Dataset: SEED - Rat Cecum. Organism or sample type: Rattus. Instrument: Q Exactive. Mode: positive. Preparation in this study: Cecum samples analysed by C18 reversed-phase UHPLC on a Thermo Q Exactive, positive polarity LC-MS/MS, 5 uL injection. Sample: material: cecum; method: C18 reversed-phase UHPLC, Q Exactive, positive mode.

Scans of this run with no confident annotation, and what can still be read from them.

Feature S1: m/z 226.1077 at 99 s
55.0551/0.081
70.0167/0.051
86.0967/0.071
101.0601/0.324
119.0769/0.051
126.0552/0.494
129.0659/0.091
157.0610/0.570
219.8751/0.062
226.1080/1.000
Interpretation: Ion formula probably C11H16NO4+. A better scan would help confirm this.
Possible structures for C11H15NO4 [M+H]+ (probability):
Cc1c(O)c(=O)ccn1C1CCC(CO)O1 (0.16)
none of these (0.84)
Annotated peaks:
55.0551 = C4H7+
86.0967 = C5H12N+
101.0601 = C5H9O2+
126.0552 = C6H8NO2+
226.1080 = C11H16NO4+ precursor

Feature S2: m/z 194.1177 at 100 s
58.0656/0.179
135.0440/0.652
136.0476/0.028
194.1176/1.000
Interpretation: Tentatively (4-carboxyphenyl)methyl-trimethylazanium, C[N+](C)(C)Cc1ccc(C(=O)O)cc1 (C11H16NO2, [M]+).
Possible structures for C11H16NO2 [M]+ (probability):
(4-carboxyphenyl)methyl-trimethylazanium, C[N+](C)(C)Cc1ccc(C(=O)O)cc1 (0.58)
(3-carboxyphenyl)methyl-trimethylazanium, C[N+](C)(C)Cc1cccc(C(=O)O)c1 (0.06)
none of these (0.36)
Annotated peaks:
58.0656 = C3H8N+
135.0440 = C8H7O2+
194.1176 = C11H16NO2+ precursor

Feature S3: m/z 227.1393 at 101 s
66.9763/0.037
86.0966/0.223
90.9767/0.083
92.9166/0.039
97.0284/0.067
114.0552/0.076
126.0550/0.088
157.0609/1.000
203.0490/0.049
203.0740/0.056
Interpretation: Likely pentobarbital, CCCC(C)C1(CC)C(=O)NC(=O)NC1=O (C11H18N2O3, [M+H]+).
Possible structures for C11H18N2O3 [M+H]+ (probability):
pentobarbital, CCCC(C)C1(CC)C(=O)NC(=O)NC1=O (0.76)
5-ethyl-5-pentan-3-yl-1,3-diazinane-2,4,6-trione, CCC(CC)C1(CC)C(=O)NC(=O)NC1=O (0.05)
none of these (0.19)
Annotated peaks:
86.0966 = C5H12N+
97.0284 = C5H5O2+
114.0552 = C5H8NO2+
126.0550 = C6H8NO2+
157.0609 = C6H9N2O3+ (piece *C1(CC)C(=O)NC(=O)NC1=O)

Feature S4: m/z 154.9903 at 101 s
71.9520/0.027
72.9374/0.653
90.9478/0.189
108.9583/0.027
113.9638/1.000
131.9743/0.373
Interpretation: Likely inorganic or metal-containing ion.

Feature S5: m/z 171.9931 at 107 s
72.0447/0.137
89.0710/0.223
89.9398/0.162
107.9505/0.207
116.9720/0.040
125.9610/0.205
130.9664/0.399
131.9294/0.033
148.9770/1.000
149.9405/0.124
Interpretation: Likely inorganic or metal-containing ion.

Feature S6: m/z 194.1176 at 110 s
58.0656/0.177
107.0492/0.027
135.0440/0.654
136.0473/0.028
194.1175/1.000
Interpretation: Tentatively (4-carboxyphenyl)methyl-trimethylazanium, C[N+](C)(C)Cc1ccc(C(=O)O)cc1 (C11H16NO2, [M]+).
Possible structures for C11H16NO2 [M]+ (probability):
(4-carboxyphenyl)methyl-trimethylazanium, C[N+](C)(C)Cc1ccc(C(=O)O)cc1 (0.58)
(3-carboxyphenyl)methyl-trimethylazanium, C[N+](C)(C)Cc1cccc(C(=O)O)c1 (0.06)
none of these (0.36)
Annotated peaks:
58.0656 = C3H8N+
107.0492 = C7H7O+
135.0440 = C8H7O2+
194.1175 = C11H16NO2+ precursor

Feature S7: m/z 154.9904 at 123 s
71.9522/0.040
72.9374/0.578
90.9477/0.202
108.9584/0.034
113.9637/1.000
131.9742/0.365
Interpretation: Likely inorganic or metal-containing ion.

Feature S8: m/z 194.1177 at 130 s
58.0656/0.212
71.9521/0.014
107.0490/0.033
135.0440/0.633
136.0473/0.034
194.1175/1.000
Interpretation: Tentatively (4-carboxyphenyl)methyl-trimethylazanium, C[N+](C)(C)Cc1ccc(C(=O)O)cc1 (C11H16NO2, [M]+).
Possible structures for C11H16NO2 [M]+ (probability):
(4-carboxyphenyl)methyl-trimethylazanium, C[N+](C)(C)Cc1ccc(C(=O)O)cc1 (0.58)
(3-carboxyphenyl)methyl-trimethylazanium, C[N+](C)(C)Cc1cccc(C(=O)O)c1 (0.06)
none of these (0.36)
Annotated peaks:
58.0656 = C3H8N+
107.0490 = C7H7O+
135.0440 = C8H7O2+
194.1175 = C11H16NO2+ precursor

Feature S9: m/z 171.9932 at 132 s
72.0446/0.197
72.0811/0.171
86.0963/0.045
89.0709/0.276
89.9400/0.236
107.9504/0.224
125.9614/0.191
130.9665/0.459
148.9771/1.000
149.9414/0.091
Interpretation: Likely inorganic or metal-containing ion.

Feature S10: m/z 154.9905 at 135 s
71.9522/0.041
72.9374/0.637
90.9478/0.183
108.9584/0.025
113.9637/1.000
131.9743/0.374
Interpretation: Likely inorganic or metal-containing ion.

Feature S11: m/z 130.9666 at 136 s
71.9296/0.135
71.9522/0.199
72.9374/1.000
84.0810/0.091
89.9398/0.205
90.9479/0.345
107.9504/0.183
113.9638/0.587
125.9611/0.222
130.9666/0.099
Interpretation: Likely inorganic or metal-containing ion.

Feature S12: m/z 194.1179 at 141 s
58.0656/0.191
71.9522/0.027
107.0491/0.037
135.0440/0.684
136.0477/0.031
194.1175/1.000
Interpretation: Tentatively (4-carboxyphenyl)methyl-trimethylazanium, C[N+](C)(C)Cc1ccc(C(=O)O)cc1 (C11H16NO2, [M]+).
Possible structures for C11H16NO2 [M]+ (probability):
(4-carboxyphenyl)methyl-trimethylazanium, C[N+](C)(C)Cc1ccc(C(=O)O)cc1 (0.58)
(3-carboxyphenyl)methyl-trimethylazanium, C[N+](C)(C)Cc1cccc(C(=O)O)c1 (0.06)
none of these (0.36)
Annotated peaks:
58.0656 = C3H8N+
107.0491 = C7H7O+
135.0440 = C8H7O2+
194.1175 = C11H16NO2+ precursor

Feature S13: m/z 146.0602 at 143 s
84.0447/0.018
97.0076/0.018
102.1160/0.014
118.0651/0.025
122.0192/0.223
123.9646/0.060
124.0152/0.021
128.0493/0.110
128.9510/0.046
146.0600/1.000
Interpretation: Ion formula C9H8NO+; adduct and structure open.

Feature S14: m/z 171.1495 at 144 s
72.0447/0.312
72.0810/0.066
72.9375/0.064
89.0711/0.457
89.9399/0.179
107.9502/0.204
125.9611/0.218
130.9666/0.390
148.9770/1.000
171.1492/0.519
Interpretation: Ion formula probably C9H19N2O+. Some main peaks are unassigned, so the spectrum may be mixed.

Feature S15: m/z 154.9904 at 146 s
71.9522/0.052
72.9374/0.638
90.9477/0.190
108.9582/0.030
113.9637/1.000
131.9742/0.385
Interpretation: Likely inorganic or metal-containing ion.

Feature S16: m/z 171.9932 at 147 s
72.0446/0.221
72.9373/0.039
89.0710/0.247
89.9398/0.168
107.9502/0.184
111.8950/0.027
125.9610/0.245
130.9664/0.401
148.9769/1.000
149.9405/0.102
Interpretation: Likely inorganic or metal-containing ion.

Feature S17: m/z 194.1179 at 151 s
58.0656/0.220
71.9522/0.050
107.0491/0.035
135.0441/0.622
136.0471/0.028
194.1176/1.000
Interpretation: Tentatively (4-carboxyphenyl)methyl-trimethylazanium, C[N+](C)(C)Cc1ccc(C(=O)O)cc1 (C11H16NO2, [M]+).
Possible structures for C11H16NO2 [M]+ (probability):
(4-carboxyphenyl)methyl-trimethylazanium, C[N+](C)(C)Cc1ccc(C(=O)O)cc1 (0.58)
(3-carboxyphenyl)methyl-trimethylazanium, C[N+](C)(C)Cc1cccc(C(=O)O)c1 (0.06)
none of these (0.36)
Annotated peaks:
58.0656 = C3H8N+
107.0491 = C7H7O+
135.0441 = C8H7O2+
194.1176 = C11H16NO2+ precursor

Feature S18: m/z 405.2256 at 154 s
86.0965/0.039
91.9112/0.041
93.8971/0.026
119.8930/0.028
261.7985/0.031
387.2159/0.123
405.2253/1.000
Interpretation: Neutral losses: H2O to 387.2159. Low-mass fragments fit 86.0965 C5H12N+. Possible markers: 86.0965 (leucine or isoleucine immonium).

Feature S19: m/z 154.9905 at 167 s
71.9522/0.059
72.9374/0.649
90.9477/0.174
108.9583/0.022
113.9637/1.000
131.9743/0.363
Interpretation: Likely inorganic or metal-containing ion.

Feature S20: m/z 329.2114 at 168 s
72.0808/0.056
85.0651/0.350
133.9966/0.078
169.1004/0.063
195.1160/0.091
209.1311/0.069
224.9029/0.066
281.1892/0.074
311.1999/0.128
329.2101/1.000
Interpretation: Likely formula C21H28O3 ([M+H]+, ion C21H29O3+).
Possible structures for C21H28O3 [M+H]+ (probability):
11-Ketoprogesterone, CC(=O)C1CCC2C3CCC4=CC(=O)CCC4(C)C3C(=O)CC12C (0.32)
CC(=O)C1CCC2C3CC4OCC5(CCC(=O)C=C45)C3CCC12C (0.07)
CC(=O)C1CCC2C3C(=O)CC4=CC(=O)CCC4(C)C3CCC12C (0.06)
none of these (0.55)
Annotated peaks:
85.0651 = C5H9O+
169.1004 = C13H13+
195.1160 = C15H15+
281.1892 = C20H25O+
311.1999 = C21H27O2+
329.2101 = C21H29O3+ precursor

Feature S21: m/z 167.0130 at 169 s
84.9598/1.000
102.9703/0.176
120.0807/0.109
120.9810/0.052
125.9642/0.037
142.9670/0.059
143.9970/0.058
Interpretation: Likely calcium adduct ion: CaC5H7N2O2+.

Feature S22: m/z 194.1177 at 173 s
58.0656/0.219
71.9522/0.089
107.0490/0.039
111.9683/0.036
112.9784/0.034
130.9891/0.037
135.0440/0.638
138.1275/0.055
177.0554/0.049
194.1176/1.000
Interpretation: Likely formula C11H16NO2 ([M]+, ion C11H16NO2+).
Possible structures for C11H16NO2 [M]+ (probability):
(4-carboxyphenyl)methyl-trimethylazanium, C[N+](C)(C)Cc1ccc(C(=O)O)cc1 (0.48)
(3-carboxyphenyl)methyl-trimethylazanium, C[N+](C)(C)Cc1cccc(C(=O)O)c1 (0.03)
none of these (0.49)
Annotated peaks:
58.0656 = C3H8N+
107.0490 = C7H7O+
135.0440 = C8H7O2+
138.1275 = C9H16N+
194.1176 = C11H16NO2+ precursor

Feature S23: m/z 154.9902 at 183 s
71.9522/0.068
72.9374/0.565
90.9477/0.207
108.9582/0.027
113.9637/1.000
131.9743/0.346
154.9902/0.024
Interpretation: Likely inorganic or metal-containing ion.

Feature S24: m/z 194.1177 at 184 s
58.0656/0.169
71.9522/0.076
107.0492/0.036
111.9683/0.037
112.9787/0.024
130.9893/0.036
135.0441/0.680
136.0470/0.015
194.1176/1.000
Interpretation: Tentatively (4-carboxyphenyl)methyl-trimethylazanium, C[N+](C)(C)Cc1ccc(C(=O)O)cc1 (C11H16NO2, [M]+).
Possible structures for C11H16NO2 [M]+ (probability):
(4-carboxyphenyl)methyl-trimethylazanium, C[N+](C)(C)Cc1ccc(C(=O)O)cc1 (0.57)
(3-carboxyphenyl)methyl-trimethylazanium, C[N+](C)(C)Cc1cccc(C(=O)O)c1 (0.06)
none of these (0.37)
Annotated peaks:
58.0656 = C3H8N+
107.0492 = C7H7O+
135.0441 = C8H7O2+
194.1176 = C11H16NO2+ precursor

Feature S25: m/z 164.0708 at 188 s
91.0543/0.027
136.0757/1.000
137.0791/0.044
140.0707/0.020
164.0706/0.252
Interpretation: Ion formula probably C9H10NO2+. A better scan would help confirm this.
Annotated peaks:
136.0757 = C8H10NO+
164.0706 = C9H10NO2+ precursor

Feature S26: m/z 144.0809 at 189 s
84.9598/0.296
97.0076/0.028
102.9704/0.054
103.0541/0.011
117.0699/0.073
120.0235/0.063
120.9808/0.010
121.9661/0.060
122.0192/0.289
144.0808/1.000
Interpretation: Ion formula C10H10N+; adduct and structure open. Another ion of the same compound would help confirm this.

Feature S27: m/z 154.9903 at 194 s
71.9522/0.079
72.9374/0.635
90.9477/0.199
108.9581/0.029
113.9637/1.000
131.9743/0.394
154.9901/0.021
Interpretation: Likely inorganic or metal-containing ion.

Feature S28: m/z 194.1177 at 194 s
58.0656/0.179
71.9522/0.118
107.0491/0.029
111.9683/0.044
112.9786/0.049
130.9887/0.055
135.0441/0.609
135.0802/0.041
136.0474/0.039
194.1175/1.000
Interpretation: Likely formula C11H16NO2 ([M]+, ion C11H16NO2+).
Possible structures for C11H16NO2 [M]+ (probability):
(4-carboxyphenyl)methyl-trimethylazanium, C[N+](C)(C)Cc1ccc(C(=O)O)cc1 (0.48)
(3-carboxyphenyl)methyl-trimethylazanium, C[N+](C)(C)Cc1cccc(C(=O)O)c1 (0.03)
none of these (0.49)
Annotated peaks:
58.0656 = C3H8N+
107.0491 = C7H7O+
135.0441 = C8H7O2+
135.0802 = C9H11O+
194.1175 = C11H16NO2+ precursor

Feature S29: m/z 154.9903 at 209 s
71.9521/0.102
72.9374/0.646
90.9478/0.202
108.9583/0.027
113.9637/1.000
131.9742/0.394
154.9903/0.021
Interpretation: Likely inorganic or metal-containing ion.

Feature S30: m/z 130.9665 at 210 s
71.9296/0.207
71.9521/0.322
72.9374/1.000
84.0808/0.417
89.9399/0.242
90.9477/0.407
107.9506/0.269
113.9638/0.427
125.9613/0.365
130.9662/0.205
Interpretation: Likely inorganic or metal-containing ion.

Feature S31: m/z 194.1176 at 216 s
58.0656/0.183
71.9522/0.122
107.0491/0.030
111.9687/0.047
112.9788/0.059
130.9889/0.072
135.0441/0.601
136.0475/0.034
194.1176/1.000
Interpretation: Likely formula C11H16NO2 ([M]+, ion C11H16NO2+).
Possible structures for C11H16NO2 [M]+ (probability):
(4-carboxyphenyl)methyl-trimethylazanium, C[N+](C)(C)Cc1ccc(C(=O)O)cc1 (0.48)
(3-carboxyphenyl)methyl-trimethylazanium, C[N+](C)(C)Cc1cccc(C(=O)O)c1 (0.03)
none of these (0.49)
Annotated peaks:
58.0656 = C3H8N+
107.0491 = C7H7O+
135.0441 = C8H7O2+
194.1176 = C11H16NO2+ precursor

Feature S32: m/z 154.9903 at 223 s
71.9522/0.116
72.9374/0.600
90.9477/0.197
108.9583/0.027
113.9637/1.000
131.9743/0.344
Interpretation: Likely inorganic or metal-containing ion.

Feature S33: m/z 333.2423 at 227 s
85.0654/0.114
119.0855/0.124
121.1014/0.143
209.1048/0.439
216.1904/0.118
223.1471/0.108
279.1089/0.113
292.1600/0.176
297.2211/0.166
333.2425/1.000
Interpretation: Likely formula C21H32O3 ([M+H]+, ion C21H33O3+).

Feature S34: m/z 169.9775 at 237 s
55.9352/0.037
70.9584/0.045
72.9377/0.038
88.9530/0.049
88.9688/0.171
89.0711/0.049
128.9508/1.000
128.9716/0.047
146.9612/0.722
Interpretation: Likely inorganic or metal-containing ion.
